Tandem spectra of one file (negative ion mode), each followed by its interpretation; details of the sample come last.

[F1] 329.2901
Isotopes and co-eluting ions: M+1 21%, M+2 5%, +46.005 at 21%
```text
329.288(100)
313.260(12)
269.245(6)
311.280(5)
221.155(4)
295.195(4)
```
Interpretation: Best ion formula, uncertain: C20H41OS-. This scan alone may not settle the call. tR 8.5 min.

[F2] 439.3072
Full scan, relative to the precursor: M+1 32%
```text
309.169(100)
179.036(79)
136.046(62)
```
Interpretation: The ion is C25H43O6-. This scan alone may not settle the call. tR 8.5 min.

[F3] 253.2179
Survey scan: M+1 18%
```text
253.217(100) = C16H29O2- precursor
235.208(8) = C16H27O- (H2O lost)
206.164(4)
```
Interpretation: Likely formula C16H30O2 ([M-H]-, ion C16H29O2-). This scan alone may not settle the call. (p = 0.90). tR 8.3 min.

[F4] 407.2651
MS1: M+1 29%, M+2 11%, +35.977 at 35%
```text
389.255(100) = C20H37O7- (H2O lost)
407.263(37) = C20H39O8- precursor
390.256(28)
```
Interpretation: Best ion formula, uncertain: C20H39O8-. This scan alone may not settle the call. (p = 0.80). tR 8.4 min.

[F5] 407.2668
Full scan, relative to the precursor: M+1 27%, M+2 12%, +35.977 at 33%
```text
389.256(100) = C20H37O7- (H2O lost)
390.260(37)
```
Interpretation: Best ion formula, uncertain: C20H39O8-. This scan alone may not settle the call. (p = 0.80). tR 8.3 min.

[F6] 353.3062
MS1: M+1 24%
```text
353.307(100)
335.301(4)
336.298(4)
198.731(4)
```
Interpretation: The ion is C22H41O3-. This scan alone may not settle the call. tR 8.5 min.

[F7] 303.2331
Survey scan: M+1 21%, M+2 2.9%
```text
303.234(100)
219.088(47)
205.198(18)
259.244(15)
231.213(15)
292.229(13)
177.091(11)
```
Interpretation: Best ion formula, uncertain: C20H31O2-. This scan alone may not settle the call. tR 8.4 min.

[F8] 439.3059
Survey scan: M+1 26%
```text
135.045(100) = C8H7O2-
179.032(70)
171.138(67) = C10H19O2-
309.170(54) = C17H25O5- (C8H18O lost)
```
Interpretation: The ion is C25H43O6-. This scan alone may not settle the call. (p = 0.93). tR 8.5 min.
Possible structures for C25H44O6 [M-H]- (probability): C=C(CC(CCC(=O)OCC(CC)CCCC)C(=O)OCC(CC)CCCC)C(=O)O (12%) | CC(C)CCCCCOC(=O)C1CCCC(C(=O)O)C1C(=O)OCCCCCC(C)C (6%) | 2,3-bis(octoxycarbonyl)cyclohexane-1-carboxylic acid, CCCCCCCCOC(=O)C1CCCC(C(=O)O)C1C(=O)OCCCCCCCC (4%) | C=C(CC(CCC(=O)OCC(CC)CCCC)C(=O)O)C(=O)OCC(CC)CCCC (3%) | CC(C)CCCCCOC(=O)C1CCC(C(=O)O)CC1C(=O)OCCCCCC(C)C (3%) | other (72%)

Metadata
Sample origin: Asparagopsis taxiformis
Mass spectrometer: Bruker timsTOF
Preparation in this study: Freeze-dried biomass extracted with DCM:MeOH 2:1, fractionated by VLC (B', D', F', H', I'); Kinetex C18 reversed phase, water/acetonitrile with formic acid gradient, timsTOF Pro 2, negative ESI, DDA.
Sampling year: 2021
Time: Summer
Material: gametophyte thalli
Sample: temp: 29
Data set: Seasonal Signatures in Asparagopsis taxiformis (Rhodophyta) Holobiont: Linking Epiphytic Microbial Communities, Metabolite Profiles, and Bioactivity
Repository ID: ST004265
